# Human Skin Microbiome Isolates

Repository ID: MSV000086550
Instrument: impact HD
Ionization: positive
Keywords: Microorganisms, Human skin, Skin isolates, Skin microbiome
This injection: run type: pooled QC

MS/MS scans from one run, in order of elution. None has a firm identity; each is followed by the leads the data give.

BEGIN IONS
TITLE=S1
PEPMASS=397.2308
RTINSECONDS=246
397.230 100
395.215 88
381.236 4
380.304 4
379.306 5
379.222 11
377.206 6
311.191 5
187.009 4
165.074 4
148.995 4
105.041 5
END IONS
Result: Ranked ion formulas (unconfirmed): C24H33N2OS+ (score 0.10, explains 49%).

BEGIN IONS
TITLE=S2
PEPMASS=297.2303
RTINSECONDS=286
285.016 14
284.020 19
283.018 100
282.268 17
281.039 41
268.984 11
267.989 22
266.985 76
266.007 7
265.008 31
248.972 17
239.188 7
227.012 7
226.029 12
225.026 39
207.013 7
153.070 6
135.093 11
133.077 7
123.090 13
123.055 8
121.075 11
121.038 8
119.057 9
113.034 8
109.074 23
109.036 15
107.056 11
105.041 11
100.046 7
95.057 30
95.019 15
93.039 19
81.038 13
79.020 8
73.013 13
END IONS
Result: Low-mass fragments fit 113.034 C4H5N2O2+.

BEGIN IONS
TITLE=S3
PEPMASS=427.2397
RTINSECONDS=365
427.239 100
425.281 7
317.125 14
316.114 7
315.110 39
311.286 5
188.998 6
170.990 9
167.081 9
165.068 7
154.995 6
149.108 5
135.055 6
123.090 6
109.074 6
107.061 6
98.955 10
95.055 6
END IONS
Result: Low-mass fragments fit 167.081 C8H11N2O2+, 135.055 C7H7N2O+.

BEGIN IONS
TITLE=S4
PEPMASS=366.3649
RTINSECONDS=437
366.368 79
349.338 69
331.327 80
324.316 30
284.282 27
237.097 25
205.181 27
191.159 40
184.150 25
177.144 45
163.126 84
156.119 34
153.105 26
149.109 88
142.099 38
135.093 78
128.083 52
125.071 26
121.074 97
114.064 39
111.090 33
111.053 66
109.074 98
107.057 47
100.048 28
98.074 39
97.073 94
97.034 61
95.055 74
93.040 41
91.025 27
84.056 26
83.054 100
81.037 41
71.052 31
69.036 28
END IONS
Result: Neutral losses: NH3 to 349.338, H2O + NH3 to 331.327. Low-mass fragments fit 125.071 C6H9N2O+.

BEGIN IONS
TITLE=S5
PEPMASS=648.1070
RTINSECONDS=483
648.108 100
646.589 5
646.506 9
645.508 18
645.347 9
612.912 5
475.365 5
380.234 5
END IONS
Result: Likely inorganic or metal-containing ion. Estimated probability 0.65.
